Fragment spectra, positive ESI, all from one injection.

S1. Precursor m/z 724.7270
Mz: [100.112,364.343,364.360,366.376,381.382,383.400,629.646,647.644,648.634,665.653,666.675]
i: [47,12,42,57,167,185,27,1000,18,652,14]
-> Tentative formulas, best first: C50H94NO+ (score 0.18, explains 69%). Mass differences fit C3H9N to 665.653. RT = 10.5 min

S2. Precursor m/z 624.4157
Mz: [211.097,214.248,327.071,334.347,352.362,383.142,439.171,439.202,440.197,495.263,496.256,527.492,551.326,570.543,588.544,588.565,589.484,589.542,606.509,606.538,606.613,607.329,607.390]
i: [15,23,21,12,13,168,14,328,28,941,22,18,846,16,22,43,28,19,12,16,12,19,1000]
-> Tentative composition C38H59NO4P+. Confidence 0.64. RT = 10.4 min.
Peaks:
- 383.142 = C22H24O4P+
- 439.202 = C26H32O4P+ (C12H27N lost)
- 495.263 = C30H40O4P+ (C8H19N lost)
- 551.326 = C34H48O4P+ (C4H11N lost)
- 607.390 = C38H56O4P+ (NH3 lost)
Possible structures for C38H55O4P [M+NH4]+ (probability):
- 15% CC(C)(C)c1ccc(OP(=O)(Oc2ccc(C(C)(C)C)cc2C(C)(C)C)Oc2ccc(C(C)(C)C)cc2C(C)(C)C)cc1 (in silico)
- 85% none of these

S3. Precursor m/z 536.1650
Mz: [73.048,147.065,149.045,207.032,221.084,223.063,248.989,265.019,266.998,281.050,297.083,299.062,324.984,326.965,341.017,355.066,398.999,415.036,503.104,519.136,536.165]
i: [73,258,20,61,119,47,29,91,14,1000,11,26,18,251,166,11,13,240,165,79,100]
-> Reads as siloxane background ion. Confidence 0.95. RT = 10.5 min

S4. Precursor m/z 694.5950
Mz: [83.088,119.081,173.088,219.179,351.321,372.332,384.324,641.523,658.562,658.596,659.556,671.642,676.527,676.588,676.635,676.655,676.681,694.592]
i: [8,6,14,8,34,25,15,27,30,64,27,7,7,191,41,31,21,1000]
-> Tentative composition C42H80NO6+. A better scan would help confirm this. RT = 10.3 min

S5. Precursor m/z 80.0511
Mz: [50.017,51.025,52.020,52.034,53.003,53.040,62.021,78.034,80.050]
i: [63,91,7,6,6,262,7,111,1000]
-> The ion is C5H6N+. RT = 10.6 min

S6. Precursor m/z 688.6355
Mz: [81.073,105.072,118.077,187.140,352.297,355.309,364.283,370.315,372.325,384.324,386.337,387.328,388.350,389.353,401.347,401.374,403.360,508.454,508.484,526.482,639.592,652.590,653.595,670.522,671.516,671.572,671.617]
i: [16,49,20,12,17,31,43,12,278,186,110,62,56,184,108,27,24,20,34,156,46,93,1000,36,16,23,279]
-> Tentative formulas, best first: C43H82N3O3+ (score 0.42, explains 78%). Mass differences fit H2O + NH3 to 653.595. RT = 10.3 min

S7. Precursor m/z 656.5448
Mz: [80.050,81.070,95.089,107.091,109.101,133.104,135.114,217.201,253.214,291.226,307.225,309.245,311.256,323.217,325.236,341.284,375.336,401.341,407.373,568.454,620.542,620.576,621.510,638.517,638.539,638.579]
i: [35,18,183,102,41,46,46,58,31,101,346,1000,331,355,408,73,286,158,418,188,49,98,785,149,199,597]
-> Tentative composition C38H74NO7+. Confidence 0.56. RT = 10.2 min.
Peaks:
- 109.101 = C8H13+
- 307.225 = C19H31O3+
- 311.256 = C19H35O3+
- 325.236 = C19H33O4+
- 341.284 = C24H37O+
- 568.454 = C33H62NO6+ (C5H12O lost)
- 621.510 = C38H69O6+ (H2O + NH3 lost)
- 638.539 = C38H72NO6+ (H2O lost)

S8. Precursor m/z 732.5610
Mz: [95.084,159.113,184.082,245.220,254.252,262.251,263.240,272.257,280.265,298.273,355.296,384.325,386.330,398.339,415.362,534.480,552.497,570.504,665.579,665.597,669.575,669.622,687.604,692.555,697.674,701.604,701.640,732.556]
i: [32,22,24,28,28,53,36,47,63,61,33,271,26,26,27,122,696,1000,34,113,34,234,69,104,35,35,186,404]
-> A weak lead: HexCer 34:1;O4, C40H77NO10, [M+H]+. Confidence 0.51. RT = 10.3 min.
Peaks:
- 262.251 = C18H32N+
- 272.257 = C16H34NO2+
- 280.265 = C18H34NO+
- 298.273 = C18H36NO2+
- 384.325 = C26H42NO+
- 552.497 = C34H66NO4+ (C6H12O6 lost)
- 570.504 = C34H68NO5+ (C6H10O5 lost)
- 732.556 = C40H78NO10+ precursor

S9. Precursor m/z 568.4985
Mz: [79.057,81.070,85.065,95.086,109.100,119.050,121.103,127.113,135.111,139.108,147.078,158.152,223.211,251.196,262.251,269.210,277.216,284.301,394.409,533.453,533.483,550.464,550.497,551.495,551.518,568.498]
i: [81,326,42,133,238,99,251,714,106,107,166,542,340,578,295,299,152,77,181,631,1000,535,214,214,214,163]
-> A weak lead: Cer 34:2;O4, C34H65NO5, [M+H]+. A better scan would help confirm this. Confidence 0.69. RT = 10.3 min.
Peaks:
- 81.070 = C6H9+
- 85.065 = C5H9O+
- 95.086 = C7H11+
- 109.100 = C8H13+
- 119.050 = C8H7O+
- 127.113 = C8H15O+
- 262.251 = C18H32N+
- 269.210 = C16H29O3+
- 277.216 = C18H29O2+
- 533.453 = C34H61O4+ (H2O + NH3 lost)
- 568.498 = C34H66NO5+ precursor

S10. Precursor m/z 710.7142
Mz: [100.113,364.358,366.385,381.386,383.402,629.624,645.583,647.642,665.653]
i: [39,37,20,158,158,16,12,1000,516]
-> Tentative formulas, best first: C49H92NO+ (score 0.34, explains 69%). Mass differences fit C2H7N to 665.653. RT = 10.5 min

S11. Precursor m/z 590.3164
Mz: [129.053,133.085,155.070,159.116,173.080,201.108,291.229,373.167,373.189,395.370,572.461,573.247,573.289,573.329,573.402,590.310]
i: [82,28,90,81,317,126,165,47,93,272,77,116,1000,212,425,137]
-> C28H48NO12+; most likely C28H44O12 as [M+NH4]+. No structure assigned. A better scan would help confirm this. Confidence 0.78. RT = 10.4 min.
Peaks:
- 155.070 = C8H11O3+
- 159.116 = C12H15+
- 173.080 = C8H13O4+
- 291.229 = C19H31O2+
- 373.167 = C14H29O11+
- 573.289 = C28H45O12+ (NH3 lost)
- 590.310 = C28H48NO12+ precursor

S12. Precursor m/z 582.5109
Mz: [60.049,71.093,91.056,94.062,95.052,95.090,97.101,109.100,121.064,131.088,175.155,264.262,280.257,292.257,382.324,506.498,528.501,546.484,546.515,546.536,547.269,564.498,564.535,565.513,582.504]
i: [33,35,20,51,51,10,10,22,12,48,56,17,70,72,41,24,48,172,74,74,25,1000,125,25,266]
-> A weak lead: Cer 35:2;O4, C35H67NO5, [M+H]+. Confidence 0.51. RT = 10.2 min.
Peaks:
- 528.501 = C32H66NO4+ (C3H2O lost)
- 546.484 = C35H64NO3+ (2 H2O lost)
- 564.498 = C35H66NO4+ (H2O lost)
- 582.504 = C35H68NO5+ precursor

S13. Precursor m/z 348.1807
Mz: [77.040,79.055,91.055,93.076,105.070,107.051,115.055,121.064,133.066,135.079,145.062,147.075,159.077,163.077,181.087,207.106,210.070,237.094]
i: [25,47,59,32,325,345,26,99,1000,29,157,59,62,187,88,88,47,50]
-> C19H26NO5+; most likely C19H22O5 as [M+NH4]+. No structure assigned. Confidence 0.74. RT = 10.6 min.
Peaks:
- 79.055 = C6H7+
- 91.055 = C7H7+
- 105.070 = C8H9+
- 107.051 = C7H7O+
- 121.064 = C8H9O+
- 133.066 = C9H9O+
- 181.087 = C10H13O3+ (C9H13NO2 lost)
Possible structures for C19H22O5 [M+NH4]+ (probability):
- 13% OCC(O)COc1ccc(Cc2ccc(OCC3CO3)cc2)cc1
- 6% OCC(O)COc1ccccc1Cc1ccccc1OCC1CO1
- 5% OCC(O)COc1ccccc1Cc1ccc(OCC2CO2)cc1
- 76% none of these

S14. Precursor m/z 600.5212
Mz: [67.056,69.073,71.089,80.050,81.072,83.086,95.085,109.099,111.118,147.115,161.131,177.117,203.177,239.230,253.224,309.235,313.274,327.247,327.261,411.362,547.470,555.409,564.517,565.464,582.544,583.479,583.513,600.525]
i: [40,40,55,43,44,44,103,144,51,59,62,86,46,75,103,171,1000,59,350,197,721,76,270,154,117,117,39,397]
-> Tentative composition C35H70NO6+. Confidence 0.56. RT = 10.3 min.
Peaks:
- 83.086 = C6H11+
- 95.085 = C7H11+
- 111.118 = C8H15+
- 147.115 = C11H15+
- 161.131 = C12H17+
- 203.177 = C15H23+
- 313.274 = C19H37O3+
- 547.470 = C35H63O4+ (2 H2O + NH3 lost)
- 600.525 = C35H70NO6+ precursor

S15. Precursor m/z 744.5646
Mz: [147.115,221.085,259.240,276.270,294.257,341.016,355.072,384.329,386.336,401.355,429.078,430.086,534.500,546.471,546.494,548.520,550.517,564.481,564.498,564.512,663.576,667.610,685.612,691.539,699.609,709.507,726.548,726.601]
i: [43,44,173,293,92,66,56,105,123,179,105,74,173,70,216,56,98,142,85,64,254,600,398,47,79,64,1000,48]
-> C41H78NO10+; most likely C41H77NO10 as [M+H]+. No structure assigned. Confidence 0.85. RT = 10.3 min.
Peaks:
- 147.115 = C11H15+
- 259.240 = C19H31+
- 276.270 = C19H34N+
- 384.329 = C26H42NO+
- 546.471 = C31H64NO6+ (C10H14O4 lost)
- 548.520 = C39H66N+ (C2H12O10 lost)
- 550.517 = C35H68NO3+ (C6H10O7 lost)
- 564.498 = C35H66NO4+ (C6H12O6 lost)
- 564.512 = C39H66NO+ (C2H12O9 lost)
- 691.539 = C38H75O10+ (C3H3N lost)
- 726.548 = C41H76NO9+ (H2O lost)

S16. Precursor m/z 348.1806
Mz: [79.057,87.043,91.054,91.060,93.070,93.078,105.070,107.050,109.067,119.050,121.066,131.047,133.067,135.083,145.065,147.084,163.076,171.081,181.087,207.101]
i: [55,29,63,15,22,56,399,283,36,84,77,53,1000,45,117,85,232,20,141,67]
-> C19H26NO5+; most likely C19H22O5 as [M+NH4]+. No structure assigned. Confidence 0.74. RT = 10.2 min.
Peaks:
- 91.054 = C7H7+
- 105.070 = C8H9+
- 107.050 = C7H7O+
- 119.050 = C8H7O+
- 121.066 = C8H9O+
- 145.065 = C10H9O+
- 163.076 = C10H11O2+ (C9H15NO3 lost)
- 181.087 = C10H13O3+ (C9H13NO2 lost)
- 207.101 = C12H15O3+ (C7H11NO2 lost)
Possible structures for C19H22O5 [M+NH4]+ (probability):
- 13% OCC(O)COc1ccc(Cc2ccc(OCC3CO3)cc2)cc1
- 6% OCC(O)COc1ccccc1Cc1ccccc1OCC1CO1
- 5% OCC(O)COc1ccccc1Cc1ccc(OCC2CO2)cc1
- 76% none of these

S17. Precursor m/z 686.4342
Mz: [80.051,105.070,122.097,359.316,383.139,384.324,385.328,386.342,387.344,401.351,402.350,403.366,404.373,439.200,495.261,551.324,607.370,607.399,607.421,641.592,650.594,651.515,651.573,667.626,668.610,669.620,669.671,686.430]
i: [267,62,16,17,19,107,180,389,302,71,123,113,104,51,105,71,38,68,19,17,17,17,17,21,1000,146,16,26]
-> Low-mass fragments fit 105.070 C8H9+, 80.051 C5H6N+. RT = 10.4 min

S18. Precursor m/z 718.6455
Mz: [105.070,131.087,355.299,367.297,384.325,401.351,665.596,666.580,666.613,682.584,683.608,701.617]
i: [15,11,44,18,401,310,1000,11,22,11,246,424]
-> C44H84N3O4+; most likely C44H80N2O4 as [M+NH4]+. No structure assigned. Confidence 0.72. RT = 10.2 min.
Peaks:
- 355.299 = C25H39O+
- 401.351 = C26H45N2O+
- 665.596 = C44H77N2O2+ (2 H2O + NH3 lost)
- 683.608 = C44H79N2O3+ (H2O + NH3 lost)
- 701.617 = C44H81N2O4+ (NH3 lost)
Possible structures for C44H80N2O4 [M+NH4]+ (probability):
- 30% CCCCCCC(O)CCCCCCCCCCC(=O)NCc1cccc(CNC(=O)CCCCCCCCCCC(O)CCCCCC)c1
- 8% CCCCCCC(O)CCCCCCCCCCC(=O)NCc1ccc(CNC(=O)CCCCCCCCCCC(O)CCCCCC)cc1
- 62% none of these

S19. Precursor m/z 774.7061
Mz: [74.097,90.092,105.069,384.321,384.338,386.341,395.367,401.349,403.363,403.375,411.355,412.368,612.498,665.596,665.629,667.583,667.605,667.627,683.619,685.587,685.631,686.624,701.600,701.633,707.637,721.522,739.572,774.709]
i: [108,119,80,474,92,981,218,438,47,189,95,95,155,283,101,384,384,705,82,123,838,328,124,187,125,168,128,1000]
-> Low-mass fragments fit 90.092 C4H12NO+, 74.097 C4H12N+. RT = 10.4 min

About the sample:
Source given for the study: unidentified soil organisms
Instrument: TripleTOF 5600
Material: soil
Method: positive mode, TripleTOF 5600
Data set: Nitrogen deposition soil samples
Repository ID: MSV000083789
